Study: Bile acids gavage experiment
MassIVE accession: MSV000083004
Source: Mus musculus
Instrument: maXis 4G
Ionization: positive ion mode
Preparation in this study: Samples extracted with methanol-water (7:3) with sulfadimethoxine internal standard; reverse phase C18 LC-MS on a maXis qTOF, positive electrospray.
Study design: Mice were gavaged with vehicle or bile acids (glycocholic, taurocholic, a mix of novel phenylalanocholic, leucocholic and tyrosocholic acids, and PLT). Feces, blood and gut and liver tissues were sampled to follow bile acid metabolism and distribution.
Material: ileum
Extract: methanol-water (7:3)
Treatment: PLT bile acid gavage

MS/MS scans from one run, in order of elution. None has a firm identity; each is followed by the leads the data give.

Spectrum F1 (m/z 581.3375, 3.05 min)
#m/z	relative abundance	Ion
86.1011	5.9
110.0752	65.3
138.0683	9.4
159.0772	3.9
169.0991	3.9
171.1167	4.3	C13H15+
178.1352	16.5	C10H16N3+
196.1450	4.0
197.1303	9.9	C10H17N2O2+
203.1393	5.1	C9H19N2O3+
206.1276	7.7
214.1559	10.8	C10H20N3O2+
215.1420	4.2
223.1553	100.0
224.1555	14.6
225.1248	7.3	C11H17N2O3+
226.1204	3.6
234.1249	3.6
242.1503	27.4	C11H20N3O3+
243.1521	3.8
251.1492	96.8	C11H23O6+
252.1526	15.5
278.1522	4.2	C14H20N3O3+
290.1154	3.4
313.1865	9.8
314.1707	4.8
331.1942	7.9	C9H27N6O7+
344.1694	5.6	C12H22N7O5+
355.2362	4.4
361.1974	65.4
362.1969	13.2
379.2092	30.9	C17H27N6O4+
380.2102	5.7
492.2921	11.6
493.2976	5.0
581.3358	31.1
Assignment: C26H45N8O7+; most likely C26H44N8O7 as [M+H]+. No structure assigned. Likely class: Polypeptides.
Possible structures for C26H44N8O7 [M+H]+ (probability): CC(C)CC(NC(=O)C(N)Cc1cnc[nH]1)C(=O)NC(CCC(N)=O)C(=O)NC(CC(C)C)C(=O)NC(C)C(=O)O (in silico) 0.08; CC(C)CC(N)C(=O)NC(Cc1cnc[nH]1)C(=O)NC(CCC(N)=O)C(=O)NC(CC(C)C)C(=O)NC(C)C(=O)O (in silico) 0.04; not listed 0.88

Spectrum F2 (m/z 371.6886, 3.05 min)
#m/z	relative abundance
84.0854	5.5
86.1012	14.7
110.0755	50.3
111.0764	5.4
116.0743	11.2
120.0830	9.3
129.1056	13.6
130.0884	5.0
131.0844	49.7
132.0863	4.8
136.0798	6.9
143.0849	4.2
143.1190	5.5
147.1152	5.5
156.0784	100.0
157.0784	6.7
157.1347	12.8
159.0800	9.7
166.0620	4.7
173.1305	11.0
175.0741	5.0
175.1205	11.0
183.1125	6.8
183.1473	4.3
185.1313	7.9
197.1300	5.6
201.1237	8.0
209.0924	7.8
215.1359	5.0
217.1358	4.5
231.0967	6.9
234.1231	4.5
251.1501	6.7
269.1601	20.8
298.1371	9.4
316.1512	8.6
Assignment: Low-mass fragments fit 157.1347 C8H17N2O+, 143.1190 C7H15N2O+.

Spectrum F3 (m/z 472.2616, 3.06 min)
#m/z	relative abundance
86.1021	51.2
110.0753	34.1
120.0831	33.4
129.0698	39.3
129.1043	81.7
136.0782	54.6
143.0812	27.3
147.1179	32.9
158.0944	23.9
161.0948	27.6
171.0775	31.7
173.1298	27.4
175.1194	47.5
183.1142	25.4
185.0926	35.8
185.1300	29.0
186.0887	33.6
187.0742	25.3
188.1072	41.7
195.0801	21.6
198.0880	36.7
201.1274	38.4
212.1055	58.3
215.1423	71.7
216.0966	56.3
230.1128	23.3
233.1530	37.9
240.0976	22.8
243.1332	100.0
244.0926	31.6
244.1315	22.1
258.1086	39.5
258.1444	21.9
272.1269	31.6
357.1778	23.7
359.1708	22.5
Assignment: Low-mass fragments fit 147.1179 C11H15+, 129.0698 C10H9+.

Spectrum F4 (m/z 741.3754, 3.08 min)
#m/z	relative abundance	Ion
183.1511	15.5	C10H19N2O+
199.1070	10.2
203.1013	8.9
211.1451	16.8	C11H19N2O2+
213.0876	14.0	C9H13N2O4+
229.1564	11.3	C11H21N2O3+
230.1133	29.5
231.0991	13.5
244.1293	18.8
282.1823	11.3	C14H24N3O3+
286.1391	9.9
297.1920	15.3
302.1334	29.9
325.1862	100.0
326.1353	9.1	C14H20N3O6+
326.1833	21.1
341.1826	52.0
342.1812	12.1
357.1711	8.8
396.2257	20.1
397.2298	8.5
399.1883	19.3
440.2506	82.3
441.2498	20.5
484.2843	9.3	C27H38N3O5+
511.2857	18.5
512.2700	19.1
581.2902	9.9	C21H41N8O11+
598.3209	10.4	C26H44N7O9+
608.2998	8.0
609.2859	12.8	C22H41N8O12+
626.3124	52.1	C31H42N6O8+•
627.3157	13.0
724.3504	10.4	C32H50N7O12+ (NH3 lost)
739.4321	8.9
741.3790	24.4	precursor
Assignment: Best ion formula, uncertain: C32H53N8O12+.

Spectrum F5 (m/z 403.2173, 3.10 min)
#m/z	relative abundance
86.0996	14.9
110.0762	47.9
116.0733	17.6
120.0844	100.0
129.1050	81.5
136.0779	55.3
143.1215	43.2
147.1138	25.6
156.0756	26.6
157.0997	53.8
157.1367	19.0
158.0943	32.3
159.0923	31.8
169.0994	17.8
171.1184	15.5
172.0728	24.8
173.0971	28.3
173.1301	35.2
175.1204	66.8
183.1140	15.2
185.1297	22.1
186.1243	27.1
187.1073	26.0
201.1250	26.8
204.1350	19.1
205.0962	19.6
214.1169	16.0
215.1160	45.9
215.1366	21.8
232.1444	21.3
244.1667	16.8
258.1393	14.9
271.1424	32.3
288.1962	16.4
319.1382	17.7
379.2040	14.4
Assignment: Low-mass fragments fit 171.1184 C13H15+, 159.0923 C10H11N2+. Often a marker: 159.0923 (tryptophan immonium); isomers are possible.

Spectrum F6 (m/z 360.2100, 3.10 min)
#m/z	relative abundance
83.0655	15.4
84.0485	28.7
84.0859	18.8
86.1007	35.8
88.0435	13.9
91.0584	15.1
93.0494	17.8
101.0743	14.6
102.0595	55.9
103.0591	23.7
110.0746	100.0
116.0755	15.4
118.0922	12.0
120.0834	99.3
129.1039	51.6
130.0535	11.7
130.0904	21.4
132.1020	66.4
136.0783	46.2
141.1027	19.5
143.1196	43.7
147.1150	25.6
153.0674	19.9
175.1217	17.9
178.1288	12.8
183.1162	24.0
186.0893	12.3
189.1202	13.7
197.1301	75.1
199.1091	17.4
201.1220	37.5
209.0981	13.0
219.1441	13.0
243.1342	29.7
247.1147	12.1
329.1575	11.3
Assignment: Best ion formula, uncertain: C16H30N3O6+. A better scan would help confirm this. Some main peaks are unassigned, so the spectrum may be mixed.

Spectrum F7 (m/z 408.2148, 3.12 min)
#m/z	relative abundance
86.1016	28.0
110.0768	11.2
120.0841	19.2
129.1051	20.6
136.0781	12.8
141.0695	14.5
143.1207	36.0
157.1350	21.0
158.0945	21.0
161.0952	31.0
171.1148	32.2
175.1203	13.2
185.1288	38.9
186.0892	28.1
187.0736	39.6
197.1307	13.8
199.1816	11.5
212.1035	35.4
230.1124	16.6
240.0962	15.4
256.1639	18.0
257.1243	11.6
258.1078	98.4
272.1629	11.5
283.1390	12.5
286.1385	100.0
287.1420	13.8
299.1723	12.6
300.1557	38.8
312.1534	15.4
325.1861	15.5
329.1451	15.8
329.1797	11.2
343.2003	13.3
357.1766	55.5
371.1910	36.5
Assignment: Low-mass fragments fit 157.1350 C8H17N2O+.

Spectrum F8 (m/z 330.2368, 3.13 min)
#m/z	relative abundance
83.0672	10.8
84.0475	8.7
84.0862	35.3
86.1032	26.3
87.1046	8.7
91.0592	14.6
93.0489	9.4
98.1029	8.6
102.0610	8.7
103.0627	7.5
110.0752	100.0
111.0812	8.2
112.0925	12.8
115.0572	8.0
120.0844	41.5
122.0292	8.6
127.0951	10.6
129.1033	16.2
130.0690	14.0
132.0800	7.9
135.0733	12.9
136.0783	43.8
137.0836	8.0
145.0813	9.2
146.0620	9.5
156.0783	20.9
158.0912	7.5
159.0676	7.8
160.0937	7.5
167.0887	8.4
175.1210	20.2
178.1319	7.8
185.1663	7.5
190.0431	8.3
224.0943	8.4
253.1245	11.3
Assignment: Low-mass fragments fit 129.1033 C6H13N2O+.
